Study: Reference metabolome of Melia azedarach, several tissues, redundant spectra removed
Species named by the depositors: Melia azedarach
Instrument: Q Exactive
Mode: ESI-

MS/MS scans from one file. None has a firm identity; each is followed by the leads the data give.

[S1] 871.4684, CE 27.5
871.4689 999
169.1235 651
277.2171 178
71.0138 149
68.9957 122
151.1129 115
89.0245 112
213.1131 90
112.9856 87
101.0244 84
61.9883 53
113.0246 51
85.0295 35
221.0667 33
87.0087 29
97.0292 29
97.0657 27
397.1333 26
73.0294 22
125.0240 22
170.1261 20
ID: By mass alone: 169.1235 C10H17O2-, 151.1129 C10H15O-, 113.0246 C5H5O3-, 101.0244 C4H5O3-, 89.0245 C3H5O3-, 85.0295 C4H5O2-, 71.0138 C3H3O2-. Often a marker: 89.0245 (lactate); isomers are possible.

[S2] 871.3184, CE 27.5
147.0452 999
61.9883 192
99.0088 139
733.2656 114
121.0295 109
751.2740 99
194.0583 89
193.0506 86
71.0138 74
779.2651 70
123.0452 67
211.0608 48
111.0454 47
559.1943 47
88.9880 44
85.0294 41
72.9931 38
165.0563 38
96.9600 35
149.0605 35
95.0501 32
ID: Ion formula probably C47H51O16-.
Peak formulas, by exact mass: 71.0138 C3H3O2-; 85.0294 C4H5O2-; 88.9880 C2HO4-; 99.0088 C4H3O3-; 111.0454 C6H7O2-; 121.0295 C7H5O2-; 123.0452 C7H7O2-; 147.0452 C9H7O2-; 193.0506 C10H9O4-; 733.2656 C43H41O11-

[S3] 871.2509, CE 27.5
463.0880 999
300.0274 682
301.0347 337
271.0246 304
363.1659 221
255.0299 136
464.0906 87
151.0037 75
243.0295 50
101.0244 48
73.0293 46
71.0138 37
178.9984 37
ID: Ion formula probably C38H47O23-.
Peak formulas, by exact mass: 73.0293 C3H5O2-; 101.0244 C4H5O3-; 300.0274 C15H8O7-•; 363.1659 C16H27O9-; 463.0880 C21H19O12-

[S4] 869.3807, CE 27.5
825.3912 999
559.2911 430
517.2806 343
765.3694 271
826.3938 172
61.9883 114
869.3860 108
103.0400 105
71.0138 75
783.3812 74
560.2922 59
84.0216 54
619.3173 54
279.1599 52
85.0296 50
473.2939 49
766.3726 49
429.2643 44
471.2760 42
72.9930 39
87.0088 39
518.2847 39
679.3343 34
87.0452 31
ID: Ion formula probably C42H61O19-.
Peak formulas, by exact mass: 71.0138 C3H3O2-; 85.0296 C4H5O2-; 103.0400 C4H7O3-; 471.2760 C28H39O6-; 517.2806 C29H41O8-; 559.2911 C31H43O9-; 783.3812 C39H59O16-; 825.3912 C41H61O17-; 869.3860 C42H61O19- (precursor)

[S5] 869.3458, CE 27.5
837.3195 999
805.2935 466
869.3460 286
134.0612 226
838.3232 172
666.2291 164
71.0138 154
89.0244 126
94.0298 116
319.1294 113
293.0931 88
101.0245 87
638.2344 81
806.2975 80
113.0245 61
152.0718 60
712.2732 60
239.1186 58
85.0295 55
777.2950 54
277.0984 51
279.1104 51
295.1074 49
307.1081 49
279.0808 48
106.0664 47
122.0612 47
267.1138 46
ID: By mass alone: 152.0718 C8H10NO2-, 113.0245 C5H5O3-, 101.0245 C4H5O3-, 94.0298 C5H4NO-, 89.0244 C3H5O3-, 85.0295 C4H5O2-, 71.0138 C3H3O2-.

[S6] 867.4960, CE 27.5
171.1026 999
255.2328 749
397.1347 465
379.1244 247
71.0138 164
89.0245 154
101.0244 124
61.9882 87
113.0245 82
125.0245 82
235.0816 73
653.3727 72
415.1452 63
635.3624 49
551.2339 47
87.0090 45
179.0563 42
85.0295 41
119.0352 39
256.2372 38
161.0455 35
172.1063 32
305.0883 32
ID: Ion formula probably C42H75O18-.
Peak formulas, by exact mass: 71.0138 C3H3O2-; 85.0295 C4H5O2-; 87.0090 C3H3O3-; 89.0245 C3H5O3-; 101.0244 C4H5O3-; 113.0245 C5H5O3-; 125.0245 C6H5O3-; 171.1026 C9H15O3-; 179.0563 C6H11O6-; 255.2328 C16H31O2-; 379.1244 C15H23O11-

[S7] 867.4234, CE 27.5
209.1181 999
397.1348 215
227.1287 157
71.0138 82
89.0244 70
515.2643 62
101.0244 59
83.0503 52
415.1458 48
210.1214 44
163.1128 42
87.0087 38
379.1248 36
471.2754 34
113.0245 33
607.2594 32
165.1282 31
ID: By mass alone: 101.0244 C4H5O3-, 89.0244 C3H5O3-, 83.0503 C5H7O-, 71.0138 C3H3O2-.

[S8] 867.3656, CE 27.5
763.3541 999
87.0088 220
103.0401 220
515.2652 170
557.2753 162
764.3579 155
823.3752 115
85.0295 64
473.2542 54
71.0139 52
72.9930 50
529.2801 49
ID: Ion formula probably C42H59O19-.
